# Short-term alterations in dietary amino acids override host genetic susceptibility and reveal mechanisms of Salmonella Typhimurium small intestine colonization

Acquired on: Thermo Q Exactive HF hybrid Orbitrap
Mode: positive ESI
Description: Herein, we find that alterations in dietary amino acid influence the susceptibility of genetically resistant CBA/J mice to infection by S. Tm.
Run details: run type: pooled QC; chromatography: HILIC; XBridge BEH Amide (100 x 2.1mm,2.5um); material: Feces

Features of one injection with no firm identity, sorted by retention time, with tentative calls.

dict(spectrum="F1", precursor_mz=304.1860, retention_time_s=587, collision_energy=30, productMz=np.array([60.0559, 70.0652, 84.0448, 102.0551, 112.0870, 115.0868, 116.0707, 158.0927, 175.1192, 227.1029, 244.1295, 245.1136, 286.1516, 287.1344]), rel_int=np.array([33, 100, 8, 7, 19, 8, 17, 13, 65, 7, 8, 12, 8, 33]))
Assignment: By mass alone: 158.0927 C6H12N3O2+, 116.0707 C5H10NO2+, 115.0868 C5H11N2O+, 112.0870 C5H10N3+, 102.0551 C4H8NO2+, 84.0448 C4H6NO+, 70.0652 C4H8N+. The spectrum may be mixed.

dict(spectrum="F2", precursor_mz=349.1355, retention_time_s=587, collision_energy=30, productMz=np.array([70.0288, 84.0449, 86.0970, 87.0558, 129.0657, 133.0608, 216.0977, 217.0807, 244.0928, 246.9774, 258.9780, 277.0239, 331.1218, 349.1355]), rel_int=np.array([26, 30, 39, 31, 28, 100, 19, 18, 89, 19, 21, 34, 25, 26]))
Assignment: Likely formula C12H20N4O8 ([M+H]+, ion C12H21N4O8+). (p = 0.99).
Candidates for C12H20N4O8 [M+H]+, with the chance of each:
- Asp-Gln-Ser, NC(=O)CCC(NC(=O)C(N)CC(=O)O)C(=O)NC(CO)C(=O)O (0.15)
- none of these (0.85)
Peak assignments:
- 70.0288 = C3H4NO+
- 84.0449 = C4H6NO+
- 86.0970 = C5H12N+
- 87.0558 = C3H7N2O+
- 129.0657 = C5H9N2O2+
- 133.0608 = C4H9N2O3+
- 216.0977 = C8H14N3O4+
- 244.0928 = C9H14N3O5+
- 349.1355 = C12H21N4O8+ (precursor)

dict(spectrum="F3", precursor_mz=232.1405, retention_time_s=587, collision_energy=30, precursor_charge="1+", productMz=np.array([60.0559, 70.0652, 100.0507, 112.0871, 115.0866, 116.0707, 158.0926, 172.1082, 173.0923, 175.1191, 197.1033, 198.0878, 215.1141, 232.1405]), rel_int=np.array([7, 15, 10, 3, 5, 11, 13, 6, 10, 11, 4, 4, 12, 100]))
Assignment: Tentatively Gly-Arg, N=C(N)NCCCC(NC(=O)CN)C(=O)O or a related isomer (C8H17N5O3, [M+H]+). Likely class: Carboxylic acids and derivatives. (p = 0.64).
Candidates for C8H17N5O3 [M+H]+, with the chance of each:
- Gly-Arg, N=C(N)NCCCC(NC(=O)CN)C(=O)O (0.64)
- Arginylglycine, N=C(N)NCCCC(N)C(=O)NCC(=O)O (0.03)
- none of these (0.33)
Peak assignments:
- 70.0652 = C4H8N+
- 100.0507 = C3H6N3O+
- 112.0871 = C5H10N3+
- 115.0866 = C5H11N2O+
- 116.0707 = C5H10NO2+
- 158.0926 = C6H12N3O2+ loss of C2H6N2O
- 172.1082 = C7H14N3O2+ loss of CH4N2O
- 173.0923 = C7H13N2O3+ loss of CH5N3
- 175.1191 = C6H15N4O2+ loss of C2H3NO
- 197.1033 = C8H13N4O2+ loss of H2O + NH3
- 215.1141 = C8H15N4O3+ loss of NH3
- 232.1405 = C8H18N5O3+ (precursor)

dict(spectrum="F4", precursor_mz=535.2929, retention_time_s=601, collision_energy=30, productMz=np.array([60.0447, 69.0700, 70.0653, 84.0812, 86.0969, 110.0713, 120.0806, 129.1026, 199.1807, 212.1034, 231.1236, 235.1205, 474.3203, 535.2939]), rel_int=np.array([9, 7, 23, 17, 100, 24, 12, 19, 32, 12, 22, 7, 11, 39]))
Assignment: By mass alone: 129.1026 C6H13N2O+, 120.0806 C8H10N+, 110.0713 C5H8N3+, 86.0969 C5H12N+, 84.0812 C5H10N+, 70.0653 C4H8N+, 69.0700 C5H9+, 60.0447 C2H6NO+.

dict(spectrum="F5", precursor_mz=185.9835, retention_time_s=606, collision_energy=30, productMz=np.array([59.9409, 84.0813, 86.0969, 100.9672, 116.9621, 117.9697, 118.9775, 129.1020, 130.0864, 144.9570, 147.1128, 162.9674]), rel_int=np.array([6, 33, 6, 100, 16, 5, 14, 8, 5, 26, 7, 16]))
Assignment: Likely inorganic or metal-containing ion. (p = 0.80)

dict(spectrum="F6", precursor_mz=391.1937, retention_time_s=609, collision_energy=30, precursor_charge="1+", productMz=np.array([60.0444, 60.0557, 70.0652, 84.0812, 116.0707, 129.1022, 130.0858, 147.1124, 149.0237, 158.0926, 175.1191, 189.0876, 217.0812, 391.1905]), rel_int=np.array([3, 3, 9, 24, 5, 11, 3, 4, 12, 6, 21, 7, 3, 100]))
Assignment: By mass alone: 158.0926 C6H12N3O2+, 129.1022 C6H13N2O+, 116.0707 C5H10NO2+, 84.0812 C5H10N+, 70.0652 C4H8N+, 60.0444 C2H6NO+.

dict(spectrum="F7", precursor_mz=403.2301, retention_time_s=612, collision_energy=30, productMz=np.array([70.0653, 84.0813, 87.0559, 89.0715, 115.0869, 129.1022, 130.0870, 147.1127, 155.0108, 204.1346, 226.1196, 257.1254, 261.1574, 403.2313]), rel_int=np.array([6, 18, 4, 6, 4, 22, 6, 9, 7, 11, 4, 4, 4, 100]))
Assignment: Ion formula probably C16H31N6O6+. This ion alone may not settle the call. (p = 0.90).
Peak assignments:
- 70.0653 = C4H8N+
- 84.0813 = C5H10N+
- 87.0559 = C3H7N2O+
- 89.0715 = C3H9N2O+
- 115.0869 = C5H11N2O+
- 129.1022 = C6H13N2O+
- 130.0870 = C6H12NO2+
- 147.1127 = C6H15N2O2+
- 204.1346 = C8H18N3O3+
- 226.1196 = C10H16N3O3+
- 257.1254 = C10H17N4O4+
- 403.2313 = C16H31N6O6+ (precursor)

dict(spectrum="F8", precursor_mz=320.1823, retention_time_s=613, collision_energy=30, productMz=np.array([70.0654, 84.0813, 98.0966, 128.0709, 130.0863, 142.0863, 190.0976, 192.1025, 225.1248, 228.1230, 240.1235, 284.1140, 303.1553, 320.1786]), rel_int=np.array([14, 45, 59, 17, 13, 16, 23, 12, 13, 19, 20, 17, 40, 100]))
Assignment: Neutral losses: NH3 to 303.1553. Ranked ion formulas (unconfirmed): C13H26N3O6+ 0.70. If right, neutral C13H25N3O6, [M+H]+. If C13H26N3O6+: assigned ions: 303.1553 C13H23N2O6+, 240.1235 C12H18NO4+, 228.1230 C11H18NO4+, 192.1025 C11H14NO2+, 190.0976 C10H12N3O+, 142.0863 C7H12NO2+, 130.0863 C6H12NO2+, 128.0709 C6H10NO2+, 98.0966 C6H12N+, 84.0813 C5H10N+, 70.0654 C4H8N+.

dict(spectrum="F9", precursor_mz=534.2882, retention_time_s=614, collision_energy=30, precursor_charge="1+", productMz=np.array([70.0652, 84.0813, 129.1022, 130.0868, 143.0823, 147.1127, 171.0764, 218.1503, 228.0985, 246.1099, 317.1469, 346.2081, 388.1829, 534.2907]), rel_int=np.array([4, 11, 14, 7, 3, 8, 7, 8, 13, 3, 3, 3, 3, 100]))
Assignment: By mass alone: 171.0764 C7H11N2O3+, 147.1127 C6H15N2O2+, 130.0868 C6H12NO2+, 129.1022 C6H13N2O+, 84.0813 C5H10N+, 70.0652 C4H8N+.

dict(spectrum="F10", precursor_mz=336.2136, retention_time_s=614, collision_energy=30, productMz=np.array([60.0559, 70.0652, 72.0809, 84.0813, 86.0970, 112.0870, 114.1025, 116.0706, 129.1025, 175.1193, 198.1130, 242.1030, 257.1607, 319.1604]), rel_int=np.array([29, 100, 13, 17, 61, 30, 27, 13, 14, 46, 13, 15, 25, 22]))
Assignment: By mass alone: 129.1025 C6H13N2O+, 116.0706 C5H10NO2+, 114.1025 C5H12N3+, 112.0870 C5H10N3+, 86.0970 C5H12N+, 84.0813 C5H10N+, 72.0809 C4H10N+, 70.0652 C4H8N+.

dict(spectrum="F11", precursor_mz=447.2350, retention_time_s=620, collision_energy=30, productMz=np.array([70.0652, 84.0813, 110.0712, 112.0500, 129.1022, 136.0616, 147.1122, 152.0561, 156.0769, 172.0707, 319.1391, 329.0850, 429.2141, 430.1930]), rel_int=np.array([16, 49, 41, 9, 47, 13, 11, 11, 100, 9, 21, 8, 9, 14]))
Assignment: Ion formula probably C21H31N6O5+. (p = 0.58) The spectrum may be mixed.
Candidates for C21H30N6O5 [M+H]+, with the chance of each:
- NCCCCC(N)C(=O)NC(Cc1ccc(O)cc1)C(=O)NC(Cc1cnc[nH]1)C(=O)O (0.39)
- NCCCCC(NC(=O)C(N)Cc1ccc(O)cc1)C(=O)NC(Cc1cnc[nH]1)C(=O)O (0.04)
- none of these (0.57)
Peak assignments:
- 70.0652 = C4H8N+
- 84.0813 = C5H10N+
- 110.0712 = C5H8N3+
- 112.0500 = C4H6N3O+
- 129.1022 = C6H13N2O+
- 136.0616 = C5H6N5+
- 147.1122 = C6H15N2O2+
- 156.0769 = C6H10N3O2+

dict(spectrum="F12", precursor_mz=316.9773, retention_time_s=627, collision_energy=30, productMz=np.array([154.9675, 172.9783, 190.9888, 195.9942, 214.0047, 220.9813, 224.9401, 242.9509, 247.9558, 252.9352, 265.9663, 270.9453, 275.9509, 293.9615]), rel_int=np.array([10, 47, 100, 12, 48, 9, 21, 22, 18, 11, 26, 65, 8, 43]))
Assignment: Likely inorganic or metal-containing ion. (p = 0.80)

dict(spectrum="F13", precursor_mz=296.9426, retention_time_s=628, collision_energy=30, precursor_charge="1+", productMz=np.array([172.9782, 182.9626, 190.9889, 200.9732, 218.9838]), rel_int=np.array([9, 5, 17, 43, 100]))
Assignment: Likely inorganic or metal-containing ion. (p = 0.80)

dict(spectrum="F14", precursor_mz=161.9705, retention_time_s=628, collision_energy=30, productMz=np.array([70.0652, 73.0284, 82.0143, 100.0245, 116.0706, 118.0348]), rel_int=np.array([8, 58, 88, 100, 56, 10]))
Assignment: Neutral losses: SO3 to 82.0143. The spectrum may be mixed.

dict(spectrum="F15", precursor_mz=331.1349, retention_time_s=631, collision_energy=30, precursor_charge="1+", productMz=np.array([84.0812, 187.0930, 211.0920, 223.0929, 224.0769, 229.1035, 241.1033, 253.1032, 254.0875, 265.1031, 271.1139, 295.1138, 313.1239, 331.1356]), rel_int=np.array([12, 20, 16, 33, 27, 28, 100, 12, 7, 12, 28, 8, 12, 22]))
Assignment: Neutral losses: H2O to 313.1239, C2H4O2 to 271.1139. By mass alone: 84.0812 C5H10N+. Ranked ion formulas (unconfirmed): C10H23N2O10+ 0.29.

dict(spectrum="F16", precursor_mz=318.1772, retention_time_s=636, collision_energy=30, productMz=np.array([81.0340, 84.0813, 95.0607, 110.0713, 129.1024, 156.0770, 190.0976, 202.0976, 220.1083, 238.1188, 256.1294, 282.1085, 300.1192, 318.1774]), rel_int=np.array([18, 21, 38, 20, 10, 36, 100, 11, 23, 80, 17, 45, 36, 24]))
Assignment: By mass alone: 156.0770 C6H10N3O2+, 129.1024 C6H13N2O+, 110.0713 C5H8N3+, 95.0607 C5H7N2+, 84.0813 C5H10N+. The spectrum may be mixed.

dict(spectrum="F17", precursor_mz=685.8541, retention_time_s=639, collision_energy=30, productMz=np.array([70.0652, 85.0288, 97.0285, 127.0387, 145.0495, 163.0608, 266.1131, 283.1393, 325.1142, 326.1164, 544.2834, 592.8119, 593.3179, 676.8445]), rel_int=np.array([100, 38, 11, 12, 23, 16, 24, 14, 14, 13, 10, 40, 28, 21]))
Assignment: By mass alone: 145.0495 C6H9O4+, 127.0387 C6H7O3+, 97.0285 C5H5O2+, 85.0288 C4H5O2+, 70.0652 C4H8N+. The spectrum may be mixed.

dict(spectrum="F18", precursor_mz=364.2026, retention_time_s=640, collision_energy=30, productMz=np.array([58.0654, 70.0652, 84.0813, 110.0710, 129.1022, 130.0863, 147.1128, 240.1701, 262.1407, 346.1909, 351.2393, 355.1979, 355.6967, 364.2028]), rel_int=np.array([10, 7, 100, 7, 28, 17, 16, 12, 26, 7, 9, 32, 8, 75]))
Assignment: By mass alone: 147.1128 C6H15N2O2+, 130.0863 C6H12NO2+, 129.1022 C6H13N2O+, 110.0710 C5H8N3+, 84.0813 C5H10N+, 70.0652 C4H8N+, 58.0654 C3H8N+.

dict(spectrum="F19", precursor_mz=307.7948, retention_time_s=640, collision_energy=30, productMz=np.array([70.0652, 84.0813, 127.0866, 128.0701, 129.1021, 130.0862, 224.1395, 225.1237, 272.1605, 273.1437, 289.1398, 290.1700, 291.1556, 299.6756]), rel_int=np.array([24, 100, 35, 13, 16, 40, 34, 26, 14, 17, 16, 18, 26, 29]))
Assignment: By mass alone: 84.0813 C5H10N+, 70.0652 C4H8N+.

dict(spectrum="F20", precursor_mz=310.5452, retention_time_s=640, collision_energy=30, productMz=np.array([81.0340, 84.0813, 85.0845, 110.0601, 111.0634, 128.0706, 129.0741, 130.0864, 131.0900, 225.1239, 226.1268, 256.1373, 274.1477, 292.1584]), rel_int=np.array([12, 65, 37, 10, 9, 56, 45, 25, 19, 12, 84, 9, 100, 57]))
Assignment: By mass alone: 110.0601 C6H8NO+, 84.0813 C5H10N+, 81.0340 C5H5O+. The spectrum may be mixed.

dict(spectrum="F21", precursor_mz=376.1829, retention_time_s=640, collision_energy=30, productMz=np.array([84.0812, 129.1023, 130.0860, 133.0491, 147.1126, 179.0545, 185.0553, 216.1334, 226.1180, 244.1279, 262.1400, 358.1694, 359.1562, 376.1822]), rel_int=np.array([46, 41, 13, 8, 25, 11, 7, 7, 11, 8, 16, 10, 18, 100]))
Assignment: Neutral losses: NH3 to 359.1562. Ranked ion formulas (unconfirmed): C14H26N5O7+ 0.69; C20H24F2N3O2+ 0.20. If right, neutral C14H25N5O7, [M+H]+. If C14H26N5O7+: fragment formulas: 359.1562 C14H23N4O7+, 262.1400 C10H20N3O5+, 226.1180 C10H16N3O3+, 185.0553 C7H9N2O4+, 179.0545 C6H11O6+, 147.1126 C6H15N2O2+, 133.0491 C5H9O4+, 130.0860 C6H12NO2+, 129.1023 C6H13N2O+, 84.0812 C5H10N+.

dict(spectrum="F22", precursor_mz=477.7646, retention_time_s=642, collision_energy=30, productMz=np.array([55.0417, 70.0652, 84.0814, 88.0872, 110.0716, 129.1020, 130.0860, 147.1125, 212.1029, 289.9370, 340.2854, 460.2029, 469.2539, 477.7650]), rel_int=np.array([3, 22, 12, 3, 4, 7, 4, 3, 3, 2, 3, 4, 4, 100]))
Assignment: By mass alone: 147.1125 C6H15N2O2+, 130.0860 C6H12NO2+, 129.1020 C6H13N2O+, 110.0716 C5H8N3+, 88.0872 C3H10N3+, 70.0652 C4H8N+.

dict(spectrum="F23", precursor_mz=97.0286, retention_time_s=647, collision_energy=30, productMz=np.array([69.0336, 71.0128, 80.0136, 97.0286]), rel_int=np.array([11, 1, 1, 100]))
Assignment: Ion formula probably C5H5O2+. Possibly formed in the source. (p = 0.73).
Peak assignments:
- 69.0336 = C4H5O+ loss of CO
- 71.0128 = C3H3O2+ loss of C2H2
- 97.0286 = C5H5O2+ (precursor)

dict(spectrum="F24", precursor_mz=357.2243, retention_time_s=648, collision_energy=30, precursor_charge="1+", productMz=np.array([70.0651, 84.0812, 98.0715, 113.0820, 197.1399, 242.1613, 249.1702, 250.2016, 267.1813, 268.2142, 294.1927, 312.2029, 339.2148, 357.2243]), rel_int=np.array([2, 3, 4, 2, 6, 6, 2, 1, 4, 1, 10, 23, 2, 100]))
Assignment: Likely formula C15H28N6O4 ([M+H]+, ion C15H29N6O4+). Likely class: Carboxylic acids and derivatives. (p = 0.86).
Candidates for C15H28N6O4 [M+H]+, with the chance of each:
- CC1NC(=NCCCC(N)C(=O)O)NC1=NCCCCC(N)C(=O)O (0.45)
- none of these (0.55)
Peak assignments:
- 70.0651 = C4H8N+
- 84.0812 = C5H10N+
- 98.0715 = C4H8N3+
- 113.0820 = C4H9N4+
- 197.1399 = C9H17N4O+
- 242.1613 = C10H20N5O2+
- 267.1813 = C13H23N4O2+ loss of C2H6N2O2
- 268.2142 = C13H26N5O+ loss of C2H3NO3
- 294.1927 = C14H24N5O2+ loss of CH5NO2
- 312.2029 = C14H26N5O3+ loss of CH3NO
- 339.2148 = C15H27N6O3+ loss of H2O
- 357.2243 = C15H29N6O4+ (precursor)

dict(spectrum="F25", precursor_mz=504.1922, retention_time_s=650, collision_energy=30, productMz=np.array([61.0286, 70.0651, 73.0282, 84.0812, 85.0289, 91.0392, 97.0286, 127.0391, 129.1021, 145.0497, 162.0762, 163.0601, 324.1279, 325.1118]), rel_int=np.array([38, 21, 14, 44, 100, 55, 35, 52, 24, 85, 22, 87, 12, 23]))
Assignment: Ion formula probably C18H34NO15+. (p = 0.79).
Peak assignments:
- 61.0286 = C2H5O2+
- 73.0282 = C3H5O2+
- 85.0289 = C4H5O2+
- 91.0392 = C3H7O3+
- 97.0286 = C5H5O2+
- 127.0391 = C6H7O3+
- 145.0497 = C6H9O4+
- 162.0762 = C6H12NO4+
- 163.0601 = C6H11O5+

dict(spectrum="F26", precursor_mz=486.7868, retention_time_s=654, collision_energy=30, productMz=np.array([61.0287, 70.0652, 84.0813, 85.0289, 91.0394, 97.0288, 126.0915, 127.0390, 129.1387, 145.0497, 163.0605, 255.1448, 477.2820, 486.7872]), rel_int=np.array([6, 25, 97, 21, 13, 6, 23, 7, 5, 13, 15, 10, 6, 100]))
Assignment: By mass alone: 163.0605 C6H11O5+, 145.0497 C6H9O4+, 127.0390 C6H7O3+, 126.0915 C7H12NO+, 97.0288 C5H5O2+, 91.0394 C3H7O3+, 85.0289 C4H5O2+, 84.0813 C5H10N+, 70.0652 C4H8N+, 61.0287 C2H5O2+. The spectrum may be mixed.

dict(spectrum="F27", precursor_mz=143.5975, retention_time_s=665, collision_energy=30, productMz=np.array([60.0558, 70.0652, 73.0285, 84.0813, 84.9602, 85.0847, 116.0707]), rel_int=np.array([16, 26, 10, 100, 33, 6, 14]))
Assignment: No annotation.

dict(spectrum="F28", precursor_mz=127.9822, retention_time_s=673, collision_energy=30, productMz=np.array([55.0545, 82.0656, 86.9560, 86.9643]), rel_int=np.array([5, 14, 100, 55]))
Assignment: Likely inorganic or metal-containing ion. (p = 0.80)

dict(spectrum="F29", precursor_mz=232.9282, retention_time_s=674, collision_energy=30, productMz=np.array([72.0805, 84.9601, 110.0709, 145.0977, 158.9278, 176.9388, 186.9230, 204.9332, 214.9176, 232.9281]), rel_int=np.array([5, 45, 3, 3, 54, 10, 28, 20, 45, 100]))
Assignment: Likely inorganic or metal-containing ion. (p = 0.80)
